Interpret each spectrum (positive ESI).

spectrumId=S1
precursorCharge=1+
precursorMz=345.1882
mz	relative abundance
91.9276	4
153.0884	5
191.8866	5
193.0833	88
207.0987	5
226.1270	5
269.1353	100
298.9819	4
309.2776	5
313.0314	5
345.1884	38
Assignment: No formula scored well. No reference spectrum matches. Eluted at 131 s.

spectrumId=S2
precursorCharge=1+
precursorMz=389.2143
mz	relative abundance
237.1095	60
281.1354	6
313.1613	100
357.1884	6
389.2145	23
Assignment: No formula scored well. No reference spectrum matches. Eluted at 132 s.

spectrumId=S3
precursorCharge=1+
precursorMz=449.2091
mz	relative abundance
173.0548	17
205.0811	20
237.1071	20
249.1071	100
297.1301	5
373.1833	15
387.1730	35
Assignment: Low-mass fragments fit 173.0548 C6H9N2O4+. Ranked ion formulas (unconfirmed): C23H33N2O5S+ (79% of fragment height). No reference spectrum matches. Eluted at 143 s.

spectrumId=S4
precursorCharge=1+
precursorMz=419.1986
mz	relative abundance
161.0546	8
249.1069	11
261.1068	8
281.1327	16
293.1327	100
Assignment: Ranked ion formulas (unconfirmed): C22H31N2O4S+ (95% of fragment height). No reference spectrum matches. Eluted at 148 s.

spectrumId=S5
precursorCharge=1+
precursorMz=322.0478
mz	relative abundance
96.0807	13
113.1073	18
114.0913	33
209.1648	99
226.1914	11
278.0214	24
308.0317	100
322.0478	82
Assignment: Low-mass fragments fit 113.1073 C6H13N2+, 96.0807 C6H10N+. No formula scored well. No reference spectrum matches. Eluted at 151 s.

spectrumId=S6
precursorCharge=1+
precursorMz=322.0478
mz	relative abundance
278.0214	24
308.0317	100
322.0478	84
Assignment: Ranked ion formulas (unconfirmed): C13H12N3O5S+ (94% of fragment height). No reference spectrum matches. Eluted at 165 s.

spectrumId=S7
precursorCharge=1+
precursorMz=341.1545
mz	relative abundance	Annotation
217.0811	75	C8H13N2O5+ (loss of C3H9N4Na)
249.1070	100	C8H14N6NaO2+ (loss of C3H8O3)
279.1173	49	C9H16N6NaO3+ (loss of C2H6O2)
Assignment: C11H22N6NaO5+; most likely C11H22N6O5 as [M+Na]+. No structure assigned. Eluted at 183 s.
Ranked candidates for C11H22N6O5 [M+Na]+: COCNc1nc(N(CO)COC)nc(N(CO)COC)n1 (0.20) | COCN(CO)c1nc(NCO)nc(N(COC)COC)n1 (0.17) | not listed (0.63)

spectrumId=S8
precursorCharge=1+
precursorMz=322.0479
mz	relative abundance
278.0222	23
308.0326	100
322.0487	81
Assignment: Ranked ion formulas (unconfirmed): C13H12N3O5S+ (89% of fragment height). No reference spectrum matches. Eluted at 186 s.

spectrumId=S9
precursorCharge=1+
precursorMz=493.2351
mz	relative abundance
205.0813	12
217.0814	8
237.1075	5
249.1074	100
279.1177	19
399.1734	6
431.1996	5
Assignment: Ranked ion formulas (unconfirmed): C25H37N2O6S+ (100% of fragment height). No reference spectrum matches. Eluted at 192 s.

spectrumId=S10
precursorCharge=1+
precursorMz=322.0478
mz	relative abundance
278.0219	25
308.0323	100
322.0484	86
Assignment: Ranked ion formulas (unconfirmed): C13H12N3O5S+ (100% of fragment height). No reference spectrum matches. Eluted at 194 s.

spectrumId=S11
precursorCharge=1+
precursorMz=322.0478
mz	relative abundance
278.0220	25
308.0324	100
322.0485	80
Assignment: Ranked ion formulas (unconfirmed): C13H12N3O5S+ (100% of fragment height). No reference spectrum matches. Eluted at 206 s.

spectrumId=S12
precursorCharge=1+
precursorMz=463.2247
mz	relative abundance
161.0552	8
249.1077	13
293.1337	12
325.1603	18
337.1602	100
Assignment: Ranked ion formulas (unconfirmed): C20H35N2O10+ (100% of fragment height). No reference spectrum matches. Eluted at 208 s.

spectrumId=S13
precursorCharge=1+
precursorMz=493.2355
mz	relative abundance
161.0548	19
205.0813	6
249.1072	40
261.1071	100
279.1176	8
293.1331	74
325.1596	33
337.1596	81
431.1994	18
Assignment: Ranked ion formulas (unconfirmed): C25H37N2O6S+ (89% of fragment height). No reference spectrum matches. Eluted at 210 s.

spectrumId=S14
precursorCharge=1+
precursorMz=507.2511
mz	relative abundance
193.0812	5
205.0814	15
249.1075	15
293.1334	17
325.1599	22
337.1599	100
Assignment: Ranked ion formulas (unconfirmed): C26H39N2O6S+ (100% of fragment height). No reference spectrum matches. Eluted at 229 s.

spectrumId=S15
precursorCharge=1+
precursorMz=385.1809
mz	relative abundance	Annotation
165.0887	7
195.0993	5
261.1074	100
293.1332	7	C10H18N6NaO3+ (loss of C3H8O3)
323.1442	24
337.1599	89	C12H22N6NaO4+ (loss of CH4O2)
385.1815	14	precursor
Assignment: Best ion formula, uncertain: C13H26N6NaO6+. Eluted at 231 s.
Ranked candidates for C13H26N6O6 [M+Na]+: COCN(COC)c1nc(N(CO)CO)nc(N(COC)COC)n1 (0.32) | COCN(CO)c1nc(N(CO)COC)nc(N(COC)COC)n1 (0.12) | not listed (0.56)

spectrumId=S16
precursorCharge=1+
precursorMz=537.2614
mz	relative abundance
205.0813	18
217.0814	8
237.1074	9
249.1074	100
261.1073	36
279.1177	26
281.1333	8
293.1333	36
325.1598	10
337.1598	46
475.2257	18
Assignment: Ranked ion formulas (unconfirmed): C27H41N2O7S+ (94% of fragment height). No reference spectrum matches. Eluted at 237 s.

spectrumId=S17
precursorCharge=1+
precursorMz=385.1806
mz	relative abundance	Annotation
163.0729	13
165.0885	13
177.0885	16
195.0991	13
217.0811	7	C8H13N2O5+ (loss of C5H13N4NaO)
223.0941	6
249.1072	6
261.1071	100
263.1227	26
293.1330	75	C10H18N6NaO3+ (loss of C3H8O3)
323.1441	36
337.1596	91	C12H22N6NaO4+ (loss of CH4O2)
355.1709	6	C12H24N6NaO5+ (loss of CH2O)
Assignment: Best ion formula, uncertain: C13H26N6NaO6+. Eluted at 252 s.

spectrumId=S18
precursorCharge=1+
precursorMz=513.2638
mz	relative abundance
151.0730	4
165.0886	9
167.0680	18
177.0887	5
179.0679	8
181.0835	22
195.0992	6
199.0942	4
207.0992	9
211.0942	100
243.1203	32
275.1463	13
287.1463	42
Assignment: Ranked ion formulas (unconfirmed): C24H42NaO10+ (100% of fragment height). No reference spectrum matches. Eluted at 257 s.

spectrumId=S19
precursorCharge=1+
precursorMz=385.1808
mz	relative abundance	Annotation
163.0730	8
165.0887	4
177.0887	16
217.0813	9	C8H13N2O5+ (loss of C5H13N4NaO)
261.1074	100
263.1229	26
293.1335	62
323.1442	29
337.1599	94	C12H22N6NaO4+ (loss of CH4O2)
Assignment: Best ion formula, uncertain: C13H26N6NaO6+. Eluted at 261 s.

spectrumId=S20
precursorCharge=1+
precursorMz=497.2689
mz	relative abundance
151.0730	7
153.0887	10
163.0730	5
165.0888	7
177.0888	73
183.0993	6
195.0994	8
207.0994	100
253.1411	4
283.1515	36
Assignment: Ranked ion formulas (unconfirmed): C24H42NaO9+ (100% of fragment height). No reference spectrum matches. Eluted at 267 s.

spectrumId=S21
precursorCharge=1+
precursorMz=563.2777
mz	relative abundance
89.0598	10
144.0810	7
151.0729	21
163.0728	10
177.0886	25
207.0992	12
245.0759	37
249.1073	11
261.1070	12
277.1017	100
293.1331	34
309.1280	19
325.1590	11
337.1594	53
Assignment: Low-mass fragments fit 144.0810 C10H10N+, 89.0598 C4H9O2+. No formula scored well. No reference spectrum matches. Eluted at 325 s.

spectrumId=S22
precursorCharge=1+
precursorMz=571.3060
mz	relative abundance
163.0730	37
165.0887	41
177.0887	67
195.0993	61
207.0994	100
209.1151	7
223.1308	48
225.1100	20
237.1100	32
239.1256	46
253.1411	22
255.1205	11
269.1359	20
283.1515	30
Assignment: Ranked ion formulas (unconfirmed): C27H48NaO11+ (100% of fragment height). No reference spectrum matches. Eluted at 340 s.

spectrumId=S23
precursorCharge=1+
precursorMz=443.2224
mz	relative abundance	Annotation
177.0884	20
207.0991	22
283.1510	4
294.1168	3	C10H17N5NaO4+ (loss of C6H15NO3)
337.1593	3
349.1599	3
351.1756	6
381.1860	47
383.2018	14	C14H28N6NaO5+ (loss of C2H4O2)
413.2122	30	C15H30N6NaO6+ (loss of CH2O)
443.2227	100	precursor
Assignment: [M+Na]+ of C16H32N6O7; a weak lead is COCOCN(COC)c1nc(N(COC)COC)nc(N(COC)COC)n1 or something close to it. Likely class: Organonitrogen compounds. Eluted at 341 s.
Ranked candidates for C16H32N6O7 [M+Na]+: COCOCN(COC)c1nc(N(COC)COC)nc(N(COC)COC)n1 (0.27) | COCN(COC)c1nc(N(COC)COC)nc(N(COC)COCCO)n1 (in silico) (0.12) | not listed (0.61)

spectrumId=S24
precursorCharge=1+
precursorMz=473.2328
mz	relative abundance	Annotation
177.0887	73
207.0993	79
253.1410	4
283.1513	15
294.1172	9
337.1597	5
349.1604	4
351.1761	9
381.1865	79
383.2021	36
413.2126	33	C15H30N6NaO6+ (loss of C2H4O2)
443.2231	52	C16H32N6NaO7+ (loss of CH2O)
473.2338	100	precursor
Assignment: Best ion formula, uncertain: C17H34N6NaO8+. Eluted at 348 s.

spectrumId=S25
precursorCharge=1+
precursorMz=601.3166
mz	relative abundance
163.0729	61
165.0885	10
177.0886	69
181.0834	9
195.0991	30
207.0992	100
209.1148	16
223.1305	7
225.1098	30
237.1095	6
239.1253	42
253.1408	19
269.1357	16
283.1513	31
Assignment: Ranked ion formulas (unconfirmed): C28H50NaO12+ (92% of fragment height). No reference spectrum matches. Eluted at 351 s.

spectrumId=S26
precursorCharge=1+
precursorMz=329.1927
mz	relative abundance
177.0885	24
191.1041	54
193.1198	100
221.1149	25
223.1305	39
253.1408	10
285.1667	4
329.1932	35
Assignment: No formula scored well. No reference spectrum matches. Eluted at 353 s.

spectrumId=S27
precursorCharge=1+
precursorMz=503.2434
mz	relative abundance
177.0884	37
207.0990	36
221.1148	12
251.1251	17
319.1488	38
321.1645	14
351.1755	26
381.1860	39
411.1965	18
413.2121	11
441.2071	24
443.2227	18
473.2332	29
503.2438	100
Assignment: Mass differences fit CH2O to 473.2332, C2H4O2 to 443.2227. No formula scored well. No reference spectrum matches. Eluted at 369 s.

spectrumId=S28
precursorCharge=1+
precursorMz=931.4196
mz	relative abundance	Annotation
121.0649	71	C8H9O+
139.0504	37	C6H7N2O2+
142.0501	16	C6H8NO3+
147.0807	36	C10H11O+
173.0964	57	C12H13O+
175.0869	43	C10H11N2O+
210.0876	65	C9H12N3O3+
214.0978	26	C12H12N3O+
242.0927	26	C13H12N3O2+
243.0766	71	C13H11N2O3+
246.1239	100	C13H16N3O2+
256.1082	26	C14H14N3O2+
274.1187	29	C14H16N3O3+
282.0872	39	C15H12N3O3+
Assignment: Best ion formula, uncertain: C46H59N8O13+. Eluted at 385 s.

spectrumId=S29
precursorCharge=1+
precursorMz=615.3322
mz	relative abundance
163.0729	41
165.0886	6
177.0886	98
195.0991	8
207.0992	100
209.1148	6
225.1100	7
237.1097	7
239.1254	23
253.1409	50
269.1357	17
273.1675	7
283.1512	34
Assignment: Ranked ion formulas (unconfirmed): C29H52NaO12+ (97% of fragment height). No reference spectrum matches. Eluted at 394 s.

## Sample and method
Species: Methanobacterium
Instrument: Q-Exactive
Method: Q-Exactive, MS2 high resolution
Treatment: unlabelled
Dataset: Methanobacter - Natural Product screen
Keywords: Natural Products, Screening, Methane Bacteria, Metabolomics
